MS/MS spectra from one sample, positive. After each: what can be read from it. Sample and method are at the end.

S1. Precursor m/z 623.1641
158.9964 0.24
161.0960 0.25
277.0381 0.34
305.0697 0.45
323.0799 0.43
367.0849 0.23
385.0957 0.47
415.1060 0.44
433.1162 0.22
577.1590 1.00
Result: Precursor loses CH2O2 to 577.1590. Candidate ion formulas, none certain: C25H35O16S+ (score 0.14, explains 96%). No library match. Elutes at 4.1 min.

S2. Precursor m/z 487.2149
52.9253 0.01
82.9397 0.01
188.1694 0.01
292.2371 0.01
302.3293 0.01
333.0790 0.27 [C11H18NaO10+]
334.7207 0.02
334.7542 0.02
335.0956 0.11 [C11H20NaO10+]
487.2145 1.00 [precursor]
Result: Ion formula probably C21H36NaO11+. (p = 0.74). Elutes at 4.2 min.
Structure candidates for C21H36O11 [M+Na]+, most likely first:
  C=CC(C)(CCC=C(C)CO)OC1OC(COC2OCC(O)C(O)C2O)C(O)C(O)C1O: 17%
  C=CC(C)(CCC=C(C)CO)OC1OC(COC2OCC(O)(CO)C2O)C(O)C(O)C1O: 9%
  something else: 74%

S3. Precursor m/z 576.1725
334.7107 0.16
394.1271 0.12 [C19H22O9+•]
436.1402 0.13 [C24H22NO7+]
456.1307 0.16 [C23H22NO9+]
460.1393 0.11 [C26H22NO7+]
478.1484 0.11 [C23H26O11+•]
496.1589 0.17 [C23H28O12+•]
514.1691 0.47
558.1600 0.49 [C27H28NO12+ (loss of H2O)]
576.1715 1.00 [precursor]
Result: Ion C27H30NO13+, likely [M+H]+ of C27H29NO13; structure open. This scan alone may not settle the call. (p = 0.75). Elutes at 4.3 min.
Structure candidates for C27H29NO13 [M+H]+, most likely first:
  O=C(CC1CCCN1)OCC1OC(Oc2c(-c3ccc(O)c(O)c3)oc3cc(O)cc(O)c3c2=O)C(O)C(O)C1O (in silico): 12%
  something else: 88%

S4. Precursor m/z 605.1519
62.0475 0.02
131.0852 0.02
237.0267 0.04
287.0547 1.00 [C15H11O6+]
367.0845 0.11
511.1275 0.04
559.1481 0.06
Result: Ion formula probably C28H29O15+. This scan alone may not settle the call. (p = 0.56). Elutes at 4.4 min.

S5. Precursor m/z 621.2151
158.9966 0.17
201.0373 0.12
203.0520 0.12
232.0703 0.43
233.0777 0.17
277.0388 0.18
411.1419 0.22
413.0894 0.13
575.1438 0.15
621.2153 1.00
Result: Ion C28H38NaO14+, likely [M+Na]+ of C28H38O14; structure open. Elutes at 4.4 min.

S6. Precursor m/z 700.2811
137.0595 0.73 [C8H9O2+]
161.0595 0.13 [C10H9O2+]
175.0756 0.21 [C11H11O2+]
187.0755 0.08 [C12H11O2+]
251.1053 0.06
279.1020 0.25 [C18H15O3+]
291.1008 0.08
311.1273 1.00 [C19H19O4+]
323.1287 0.31 [C20H19O4+]
341.1388 0.14 [C20H21O5+]
Result: [M+NH4]+ of C32H42O16; a weak lead is COc1cc(C2Oc3c(OC)cc(C=CCOC4OC(CO)C(O)C(O)C4O)cc3C2CO)ccc1OC1OC(CO)C(O)C(O)C1O or something close to it. (p = 0.53). Elutes at 3.9 min.

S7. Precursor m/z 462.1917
58.0659 0.23 [C3H8N+]
219.0801 0.02
251.1065 0.18 [C17H15O2+]
279.1013 0.56 [C18H15O3+]
292.0727 0.09 [C18H12O4+•]
307.0961 0.10 [C19H15O4+]
385.1064 0.15 [C24H17O5+ (loss of C3H11NO)]
402.1092 0.15 [C24H18O6+•]
417.1329 0.77 [C25H21O6+ (loss of C2H7N)]
462.1907 1.00 [precursor]
Result: Ion formula probably C27H28NO6+. May be an in-source fragment. (p = 0.66). Elutes at 4.6 min.

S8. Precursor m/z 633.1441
334.6790 0.14
334.7157 0.13
495.0904 0.21 [C23H20NaO11+]
513.1011 0.15 [C23H22NaO12+]
525.1008 0.21 [C24H22NaO12+]
543.1169 0.09
579.1105 0.12
597.1220 0.28
615.1321 1.00 [C27H28NaO15+ (loss of H2O)]
633.1401 0.50 [precursor]
Result: [M+Na]+ of C27H30O16; a weak lead is kaempferol 3,7-di-O-glucoside, O=c1c(OC2OC(CO)C(O)C(O)C2O)c(-c2ccc(O)cc2)oc2cc(OC3OC(CO)C(O)C(O)C3O)cc(O)c12 or something close to it. This scan alone may not settle the call. (p = 0.66). Elutes at 3.6 min.
Structure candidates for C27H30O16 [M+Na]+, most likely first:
  kaempferol 3,7-di-O-glucoside, O=c1c(OC2OC(CO)C(O)C(O)C2O)c(-c2ccc(O)cc2)oc2cc(OC3OC(CO)C(O)C(O)C3O)cc(O)c12: 17%
  Cyanidin-3,5-di-O-glucoside, [O-]c1cc(-c2[o+]c3cc(O)cc(OC4OC(CO)C(O)C(O)C4O)c3cc2OC2OC(CO)C(O)C(O)C2O)ccc1O: 8%
  something else: 75%

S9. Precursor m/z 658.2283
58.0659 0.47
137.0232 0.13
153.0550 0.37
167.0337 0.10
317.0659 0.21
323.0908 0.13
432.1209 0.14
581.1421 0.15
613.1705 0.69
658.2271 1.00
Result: Precursor loses C2H7N to 613.1705. By mass alone: 153.0550 C8H9O3+. No confident formula. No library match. Elutes at 4.7 min.

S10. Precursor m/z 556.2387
131.0492 0.22 [C9H7O+]
137.0596 1.00 [C8H9O2+]
151.0752 0.36 [C9H11O2+]
161.0596 0.44 [C10H9O2+]
163.0752 0.74 [C10H11O2+]
175.0753 0.45 [C11H11O2+]
179.0701 0.51 [C10H11O3+]
187.0752 0.20 [C12H11O2+]
309.1116 0.33
311.1270 0.23
Result: [M+NH4]+ of C26H34O12; a weak lead is COc1cc(C(OC2OC(CO)C(O)C(O)C2O)C(CO)Oc2ccc(C=CCO)cc2OC)ccc1O or something close to it. (p = 0.53). Elutes at 3.8 min.
Structure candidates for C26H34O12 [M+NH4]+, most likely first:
  Citrusin A, COc1cc(C=CCO)ccc1OC(CO)C(O)c1ccc(OC2OC(CO)C(O)C(O)C2O)c(OC)c1: 30%
  COc1ccc(C(OC2OC(CO)C(O)C(O)C2O)C(CO)Oc2ccc(C=CCO)cc2OC)cc1O: 13%
  COc1cc(C(OC2OC(CO)C(O)C(O)C2O)C(CO)Oc2ccc(C=CCO)cc2OC)ccc1O: 11%
  COc1cc(C(O)C(CO)Oc2ccc(C=CCOC3OC(CO)C(O)C(O)C3O)cc2OC)ccc1O: 7%
  COc1cc(C(O)C(COC2OC(CO)C(O)C(O)C2O)Oc2ccc(C=CCO)cc2OC)ccc1O: 7%
  something else: 32%

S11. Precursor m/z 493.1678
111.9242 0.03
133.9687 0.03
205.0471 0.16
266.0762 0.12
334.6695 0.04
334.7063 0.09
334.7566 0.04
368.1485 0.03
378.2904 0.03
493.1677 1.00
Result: Ion formula probably C22H30NaO11+. This scan alone may not settle the call. Elutes at 3.5 min.

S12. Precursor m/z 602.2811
163.0754 0.25 [C10H11O2+]
167.0702 1.00 [C9H11O3+]
179.0705 0.06 [C10H11O3+]
181.0861 0.06 [C10H13O3+]
193.0859 0.32 [C11H13O3+]
233.1167 0.08 [C14H17O3+]
237.1115 0.07 [C13H17O4+]
355.1538 0.28
387.1800 0.20
405.1907 0.35 [C22H29O7+]
Result: [M+NH4]+ of C28H40O13; a weak lead is COc1cc(CC(CO)C(COC2OC(CO)C(O)C(O)C2O)Cc2cc(OC)c(O)c(OC)c2)cc(OC)c1O or something close to it. (p = 0.51). Elutes at 4.2 min.
Structure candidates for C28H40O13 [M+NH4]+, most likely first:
  COc1cc(CC(CO)C(COC2OC(CO)C(O)C(O)C2O)Cc2cc(OC)c(O)c(OC)c2)cc(OC)c1O: 23%
  COCC(Cc1cc(OC)c(O)c(OC)c1)C(COC1OC(CO)C(O)C(O)C1O)Cc1cc(O)c(O)c(OC)c1: 4%
  COc1cc(CC(CO)C(CO)Cc2cc(OC)c(OC3OC(CO)C(O)C(O)C3O)c(OC)c2)cc(OC)c1O: 3%
  something else: 70%

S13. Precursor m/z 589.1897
95.0106 0.04 [C3H4NaO2+]
113.0209 0.05 [C3H6NaO3+]
185.0423 0.16 [C6H10NaO5+]
201.0366 0.46 [C6H10NaO6+]
219.0621 0.07 [C10H12NaO4+]
232.0701 0.11 [C11H13NaO4+•]
289.0679 0.04 [C13H14NaO6+]
363.1038 0.06
379.1007 0.22 [C16H20NaO9+]
589.1881 1.00 [precursor]
Result: Ion C27H34NaO13+, likely [M+Na]+ of C27H34O13; structure open. (p = 0.86). Elutes at 4.5 min.

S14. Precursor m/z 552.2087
58.0659 0.18
133.1007 0.12 [C10H13+]
175.1477 0.17 [C13H19+]
193.1586 0.16 [C13H21O+]
297.1093 0.08
307.0965 0.14
325.1065 1.00 [C19H17O5+]
334.7164 0.19
334.7589 0.21
343.1172 0.21 [C19H19O6+]
Result: Ion C26H34NO12+, likely [M+NH4]+ of C26H30O12; structure open. This scan alone may not settle the call. (p = 0.91). Elutes at 4.6 min.

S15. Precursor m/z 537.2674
57.9662 0.01
70.9799 0.01
137.0596 0.03 [C8H9O2+]
275.1248 0.27 [C14H20NaO4+]
357.2043 0.13 [C20H30NaO4+]
359.2219 0.03 [C22H31O4+]
537.2665 1.00 [precursor]
Result: Ion formula probably C26H42NaO10+. (p = 0.65). Elutes at 4.5 min.

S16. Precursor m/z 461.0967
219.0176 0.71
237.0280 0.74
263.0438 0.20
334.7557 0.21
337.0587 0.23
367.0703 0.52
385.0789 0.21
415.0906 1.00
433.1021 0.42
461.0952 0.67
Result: Reads as metal adduct ion. (p = 0.84). Elutes at 2.3 min.

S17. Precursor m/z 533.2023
85.0289 0.11 [C4H5O2+]
167.0702 1.00 [C9H11O3+]
175.0753 0.47 [C11H11O2+]
187.0753 0.21 [C12H11O2+]
191.0703 0.14 [C11H11O3+]
193.0859 0.20 [C11H13O3+]
309.1119 0.13 [C19H17O4+]
321.1118 0.20 [C20H17O4+]
341.1380 0.25 [C20H21O5+]
353.1381 0.27 [C21H21O5+]
Result: [M+H-H2O]+ of C27H34O12; a weak lead is COc1cc(C2Oc3c(OC)cc(C=CCO)cc3C2COC2OC(CO)C(O)C(O)C2O)cc(OC)c1O or something close to it. Likely class: 2-arylbenzofuran flavonoids. (p = 0.52). Elutes at 4.7 min.

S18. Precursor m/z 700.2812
137.0597 1.00 [C8H9O2+]
161.0597 0.15 [C10H9O2+]
163.0754 0.30 [C10H11O2+]
175.0752 0.94 [C11H11O2+]
279.1001 0.18
291.1011 0.13 [C19H15O3+]
311.1274 0.85 [C19H19O4+]
323.1277 0.55 [C20H19O4+]
325.1434 0.16 [C20H21O4+]
341.1377 0.10 [C20H21O5+]
Result: [M+NH4]+ of C32H42O16; a weak lead is COc1cc(C2Oc3c(OC)cc(C=CCOC4OC(CO)C(O)C(O)C4O)cc3C2CO)ccc1OC1OC(CO)C(O)C(O)C1O or something close to it. (p = 0.53). Elutes at 4.3 min.

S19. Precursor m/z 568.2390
167.0702 1.00 [C9H11O3+]
175.0753 0.22 [C11H11O2+]
179.0702 0.14 [C10H11O3+]
187.0754 0.13 [C12H11O2+]
191.0702 0.14 [C11H11O3+]
309.1120 0.10 [C19H17O4+]
341.1383 0.29 [C20H21O5+]
353.1379 0.10
359.1486 0.13 [C20H23O6+]
371.1483 0.14 [C21H23O6+]
Result: [M+NH4]+ of C27H34O12; a weak lead is Scorzonoside, COc1cc(C2Oc3c(OC)cc(C=CCO)cc3C2CO)cc(OC)c1OC1OC(CO)C(O)C(O)C1O or something close to it. (p = 0.52). Elutes at 4.4 min.
Structure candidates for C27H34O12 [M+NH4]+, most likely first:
  Scorzonoside, COc1cc(C2Oc3c(OC)cc(C=CCO)cc3C2CO)cc(OC)c1OC1OC(CO)C(O)C(O)C1O: 13%
  COc1cc(C2Oc3c(OC)cc(C=CCO)cc3C2COC2OC(CO)C(O)C(O)C2O)cc(OC)c1O: 4%
  something else: 83%

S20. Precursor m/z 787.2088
145.0284 0.09 [C9H5O2+]
177.0545 1.00 [C10H9O3+]
329.0659 0.10 [C17H13O7+]
334.7246 0.09
334.7681 0.17
473.1077 0.17 [C23H21O11+]
529.1130 0.07 [C29H21O10+]
547.1227 0.09 [C29H23O11+]
670.4481 0.07
746.2992 0.10
Result: [M+H]+ of C37H38O19; a weak lead is COc1cc(C=CC(=O)OCC2OC(OC3C(c4c(O)cc5oc(-c6ccc(O)c(O)c6)cc(=O)c5c4O)OC(CO)C(O)C3O)C(O)C(O)C2O)ccc1O or something close to it. (p = 0.69). Elutes at 4.6 min.

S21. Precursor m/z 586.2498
93.0340 0.06 [C6H5O+]
131.0492 0.06 [C9H7O+]
137.0598 0.08 [C8H9O2+]
149.0597 0.17 [C9H9O2+]
153.0910 0.07 [C9H13O2+]
163.0752 0.25 [C10H11O2+]
177.0546 0.24 [C10H9O3+]
181.0858 0.23 [C10H13O3+]
209.0806 1.00 [C11H13O4+]
339.1227 0.04
Result: [M+NH4]+ of C27H36O13; a weak lead is Citrusin B, COc1cc(C(O)C(CO)Oc2c(OC)cc(C=CCO)cc2OC)ccc1OC1OC(CO)C(O)C(O)C1O or something close to it. (p = 0.52). Elutes at 4.3 min.
Structure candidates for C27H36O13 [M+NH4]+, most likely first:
  Citrusin B, COc1cc(C(O)C(CO)Oc2c(OC)cc(C=CCO)cc2OC)ccc1OC1OC(CO)C(O)C(O)C1O: 30%
  Guaiacylglycerol beta-sinapyl ether 7-O-glucoside, COc1cc(C(OC2OC(CO)C(O)C(O)C2O)C(CO)Oc2c(OC)cc(C=CCO)cc2OC)ccc1O: 11%
  COc1cc(C(O)C(CO)Oc2c(OC)cc(C=CCOC3OC(CO)C(O)C(O)C3O)cc2OC)ccc1O: 3%
  something else: 56%

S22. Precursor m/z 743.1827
163.0389 1.00 [C9H7O3+]
334.7063 0.13
334.7434 0.17
353.0659 0.13 [C19H13O7+]
371.0739 0.13
401.0842 0.15
425.0855 0.16
443.0975 0.59 [C22H19O10+]
461.1083 0.22 [C22H21O11+]
587.1201 0.13
Result: Ion formula probably C35H35O18+. (p = 0.53). Elutes at 4.4 min.

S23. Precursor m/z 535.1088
299.0544 0.26 [C16H11O6+]
311.0557 0.35 [C17H11O6+]
329.0654 1.00 [C17H13O7+]
353.0660 0.21 [C19H13O7+]
395.0768 0.20 [C21H15O8+]
413.0867 0.12 [C21H17O9+]
455.0954 0.15
473.1088 0.09 [C23H21O11+ (loss of CH2O3)]
517.0972 0.14 [C24H21O13+ (loss of H2O)]
535.1085 0.34 [precursor]
Result: [M+H]+ of C24H22O14; a weak lead is O=C(O)CC(=O)OC1C(c2c(O)cc(O)c3c(=O)cc(-c4ccc(O)c(O)c4)oc23)OC(CO)C(O)C1O or something close to it. (p = 0.51). Elutes at 4.4 min.
Structure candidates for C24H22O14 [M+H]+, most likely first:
  O=C(O)CC(=O)OC1C(c2c(O)cc(O)c3c(=O)cc(-c4ccc(O)c(O)c4)oc23)OC(CO)C(O)C1O: 35%
  O=C(O)CC(=O)OCC1OC(c2c(O)cc3oc(-c4ccc(O)c(O)c4)cc(=O)c3c2O)C(O)C(O)C1O: 10%
  O=C(O)CC(=O)OC1C(c2c(O)cc3oc(-c4ccc(O)c(O)c4)cc(=O)c3c2O)OC(CO)C(O)C1O (in silico): 3%
  something else: 52%

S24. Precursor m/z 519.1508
85.0290 0.16 [C4H5O2+]
127.0393 0.09 [C6H7O3+]
137.0601 0.09 [C8H9O2+]
161.0593 0.16 [C10H9O2+]
163.0753 0.34 [C10H11O2+]
177.0546 0.17 [C10H9O3+]
179.0344 0.19 [C9H7O4+]
307.0602 0.40 [C18H11O5+]
339.0862 0.77 [C19H15O6+]
357.0963 1.00 [C19H17O7+]
Result: Ion C25H27O12+, likely [M+H]+ of C25H26O12; structure open. Likely class: Coumarinolignans. (p = 0.87). Elutes at 4.5 min.

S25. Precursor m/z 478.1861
58.0659 0.31 [C3H8N+]
137.0232 0.40 [C7H5O3+]
265.0863 0.01
297.1119 0.04 [C18H17O4+]
323.0907 0.01
401.1014 0.11 [C24H17O6+ (loss of C3H11NO)]
418.1039 0.04
433.1277 0.75 [C25H21O7+ (loss of C2H7N)]
435.1433 0.05 [C25H23O7+ (loss of C2H5N)]
478.1855 1.00 [precursor]
Result: Ion formula probably C27H28NO7+. This ion alone may not settle the call. (p = 0.76). Elutes at 4.2 min.

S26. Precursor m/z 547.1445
379.0808 1.00 [C21H15O7+]
397.0918 0.87 [C21H17O8+]
409.0921 0.33 [C22H17O8+]
433.0913 0.48 [C24H17O8+]
451.1026 0.75 [C24H19O9+ (loss of C2H8O4)]
457.1099 0.33
469.1121 0.59 [C24H21O10+ (loss of C2H6O3)]
493.1136 0.39 [C26H21O10+ (loss of 3 H2O)]
511.1237 0.45 [C26H23O11+ (loss of 2 H2O)]
529.1343 0.44 [C26H25O12+ (loss of H2O)]
Result: [M+H-H2O]+ of C26H28O14; probably Isoschaftoside, O=c1cc(-c2ccc(O)cc2)oc2c(C3OC(CO)C(O)C(O)C3O)c(O)c(C3OCC(O)C(O)C3O)c(O)c12 or a near isomer. Likely class: Flavonoids. (p = 0.84). Elutes at 4.0 min.
Structure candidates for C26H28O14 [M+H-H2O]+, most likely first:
  Schaftoside, O=c1cc(-c2ccc(O)cc2)oc2c(C3OCC(O)C(O)C3O)c(O)c(C3OC(CO)C(O)C(O)C3O)c(O)c12: 30%
  Isoschaftoside, O=c1cc(-c2ccc(O)cc2)oc2c(C3OC(CO)C(O)C(O)C3O)c(O)c(C3OCC(O)C(O)C3O)c(O)c12: 23%
  Apigenin 6-C-glucoside 8-C-arabinoside, O=c1cc(-c2ccc(O)cc2)oc2c(C3OC(CO)C(O)C3O)c(O)c(C3OC(CO)C(O)C(O)C3O)c(O)c12: 8%
  O=c1cc(-c2ccc(O)cc2)oc2c(C3OC(CO)C(O)C(O)C3O)c(O)c(C3OC(CO)C(O)C3O)c(O)c12: 3%
  something else: 36%

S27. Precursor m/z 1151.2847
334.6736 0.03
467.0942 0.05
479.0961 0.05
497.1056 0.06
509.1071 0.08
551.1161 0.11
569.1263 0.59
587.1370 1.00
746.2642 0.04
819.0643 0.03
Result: Composition C52H56NaO28+; not identified further. Some main peaks are unassigned, so the spectrum may be mixed. Elutes at 4.0 min.

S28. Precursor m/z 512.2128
135.1169 0.05 [C10H15+]
137.0597 0.27 [C8H9O2+]
265.0855 0.20 [C17H13O3+]
273.1118 0.04 [C16H17O4+]
285.1118 0.53 [C17H17O4+]
297.1119 1.00
303.1229 0.14 [C17H19O5+]
315.1222 0.31 [C18H19O5+]
334.6942 0.05
334.7361 0.04
Result: Ion formula probably C24H34NO11+. (p = 0.55). Elutes at 3.9 min.

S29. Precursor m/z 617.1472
334.6870 0.07
334.7527 0.05
372.9395 0.05
479.0946 0.15 [C23H20NaO10+]
497.1059 0.19 [C23H22NaO11+]
509.1037 0.25
527.1151 0.14 [C24H24NaO12+ (loss of C3H6O3)]
581.1277 0.25
599.1371 1.00 [C27H28NaO14+ (loss of H2O)]
617.1484 0.55 [precursor]
Result: Likely Vicenin 2, O=c1cc(-c2ccc(O)cc2)oc2c(C3OC(CO)C(O)C(O)C3O)c(O)c(C3OC(CO)C(O)C(O)C3O)c(O)c12 (C27H30O15, [M+Na]+). (p = 0.80). Elutes at 3.8 min.
Structure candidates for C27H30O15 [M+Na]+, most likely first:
  Vicenin 2, O=c1cc(-c2ccc(O)cc2)oc2c(C3OC(CO)C(O)C(O)C3O)c(O)c(C3OC(CO)C(O)C(O)C3O)c(O)c12: 80%
  O=c1c(-c2ccc(O)cc2)coc2c(C3OC(CO)C(O)C(O)C3O)c(O)c(C3OC(CO)C(O)C(O)C3O)c(O)c12: 4%
  something else: 16%

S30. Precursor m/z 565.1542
325.0702 0.37 [C18H13O6+]
379.0808 1.00
397.0914 0.82 [C21H17O8+]
409.0912 0.55
427.1023 0.44 [C22H19O9+]
451.1021 0.46 [C24H19O9+]
469.1123 0.44 [C24H21O10+ (loss of C2H8O4)]
493.1123 0.41 [C26H21O10+ (loss of H8O4)]
511.1235 0.44 [C26H23O11+ (loss of 3 H2O)]
529.1335 0.40 [C26H25O12+ (loss of 2 H2O)]
Result: Composition C26H29O14+; not identified further. (p = 1.00). Elutes at 4.0 min.

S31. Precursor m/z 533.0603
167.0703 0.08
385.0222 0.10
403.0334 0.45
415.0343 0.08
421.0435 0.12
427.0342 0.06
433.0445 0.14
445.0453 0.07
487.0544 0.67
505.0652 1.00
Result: Precursor loses CO to 505.0652, CH2O2 to 487.0544. No confident formula. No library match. Elutes at 4.2 min.

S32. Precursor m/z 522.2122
58.0659 0.13 [C3H8N+]
181.0494 0.20 [C9H9O4+]
298.1077 0.03 [C17H16NO4+]
312.1223 0.05 [C18H18NO4+]
323.0916 0.03 [C19H15O5+]
445.1283 0.05 [C26H21O7+ (loss of C3H11NO)]
477.1544 0.26 [C27H25O8+ (loss of C2H7N)]
479.1700 0.02 [C27H27O8+ (loss of C2H5N)]
507.1895 0.05 [C28H29NO8+•]
522.2117 1.00 [precursor]
Result: Ion formula probably C29H32NO8+. This ion alone may not settle the call. (p = 0.54). Elutes at 4.5 min.

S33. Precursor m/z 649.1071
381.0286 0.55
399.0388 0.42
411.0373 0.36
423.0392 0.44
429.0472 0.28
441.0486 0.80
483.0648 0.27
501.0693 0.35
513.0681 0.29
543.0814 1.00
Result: No confident formula. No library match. Elutes at 4.0 min.

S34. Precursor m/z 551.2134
131.0491 0.30 [C9H7O+]
137.0596 0.35 [C8H9O2+]
149.0596 0.09 [C9H9O2+]
163.0753 1.00 [C10H11O2+]
177.0547 0.08 [C10H9O3+]
181.0859 0.10 [C10H13O3+]
193.0857 0.06 [C11H13O3+]
205.0860 0.05 [C12H13O3+]
209.0805 0.20 [C11H13O4+]
223.0967 0.06 [C12H15O4+]
Result: Ion formula probably C27H35O12+. This ion alone may not settle the call. (p = 0.61). Elutes at 4.3 min.

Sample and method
Source: Thalictrum dioicum
MS platform: Orbitrap Fusion
Material: stem
Setting: botanical garden, adult live plants
Study: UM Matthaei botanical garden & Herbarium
Tags: Plant peptides
